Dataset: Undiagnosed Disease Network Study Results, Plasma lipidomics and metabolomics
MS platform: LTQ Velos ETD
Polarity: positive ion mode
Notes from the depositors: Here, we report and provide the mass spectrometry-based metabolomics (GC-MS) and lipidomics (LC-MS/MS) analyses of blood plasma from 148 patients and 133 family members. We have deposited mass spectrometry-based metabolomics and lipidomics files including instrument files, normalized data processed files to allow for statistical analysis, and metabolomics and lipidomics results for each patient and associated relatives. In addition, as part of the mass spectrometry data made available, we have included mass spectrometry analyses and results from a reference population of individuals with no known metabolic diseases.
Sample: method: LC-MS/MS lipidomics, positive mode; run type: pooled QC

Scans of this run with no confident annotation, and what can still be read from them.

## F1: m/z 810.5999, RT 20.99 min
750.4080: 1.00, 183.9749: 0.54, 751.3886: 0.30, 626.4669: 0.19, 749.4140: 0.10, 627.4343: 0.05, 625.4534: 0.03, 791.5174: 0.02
Ion formula probably C46H85NO8P+. A better scan would help confirm this. Much of the strong signal is not assigned to this ion.

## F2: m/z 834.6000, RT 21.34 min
651.5325: 1.00, 775.5251: 0.49 "C43H77NaO8P+ loss of C3H9N", 146.9820: 0.49 "C2H5NaO4P+", 834.6000: 0.26 "precursor", 629.5511: 0.25, 184.0736: 0.11, 652.5377: 0.11, 776.5303: 0.06, 491.2537: 0.04, 630.5555: 0.03
Ion formula probably C46H86NNaO8P+. Class: Glycerophospholipids. (p = 0.59)

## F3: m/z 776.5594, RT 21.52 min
392.2269: 1.00, 385.2347: 0.35 "C17H38O7P+", 758.4342: 0.12, 183.9940: 0.09, 651.5037: 0.07, 652.4831: 0.06, 635.4898: 0.03, 294.3561: 0.03, 185.0056: 0.02
Composition C45H79NO7P+; not identified further. Class: Glycerophospholipids. A better scan would help confirm this. (p = 0.97)

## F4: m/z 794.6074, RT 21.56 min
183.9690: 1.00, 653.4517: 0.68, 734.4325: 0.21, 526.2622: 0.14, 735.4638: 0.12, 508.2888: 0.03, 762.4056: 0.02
Ion formula probably C46H85NO7P+. A better scan would help confirm this. Much of the strong signal is not assigned to this ion.

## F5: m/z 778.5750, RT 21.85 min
392.2582: 1.00 "C26H34NO2+", 418.2454: 0.45, 387.2483: 0.44, 637.5321: 0.18 "C39H74O4P+ loss of C6H7NO3", 760.5214: 0.17, 361.2305: 0.10, 390.2750: 0.04 "C20H41NO4P+", 294.2535: 0.03, 734.4805: 0.02
Composition C45H81NO7P+; not identified further. Class: Glycerophospholipids. A better scan would help confirm this. (p = 0.98)

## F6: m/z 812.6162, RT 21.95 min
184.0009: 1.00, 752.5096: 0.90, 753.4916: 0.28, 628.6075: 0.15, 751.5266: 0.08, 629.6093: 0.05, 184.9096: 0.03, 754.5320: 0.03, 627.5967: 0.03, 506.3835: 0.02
Ion formula probably C46H87NO8P+. A better scan would help confirm this. Much of the strong signal is not assigned to this ion.

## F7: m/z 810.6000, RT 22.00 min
184.0736: 1.00, 627.5325: 0.73, 146.9821: 0.68 "C2H5NaO4P+", 751.5248: 0.46 "C41H77NaO8P+ loss of C3H9N", 605.5513: 0.31 "C39H73O4+", 810.5996: 0.27 "precursor", 628.5370: 0.18, 752.5306: 0.12, 606.5554: 0.07, 467.2539: 0.03, 125.0000: 0.02, 185.0773: 0.02
Ion formula probably C44H86NNaO8P+. A better scan would help confirm this. (p = 0.89)

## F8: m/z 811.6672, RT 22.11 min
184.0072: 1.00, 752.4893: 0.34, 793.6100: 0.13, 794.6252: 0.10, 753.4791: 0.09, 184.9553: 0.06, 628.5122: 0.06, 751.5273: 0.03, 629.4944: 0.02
Probably SM 42:3;O2, C47H91N2O6P, as [M+H]+. A better scan would help confirm this. (p = 0.76)
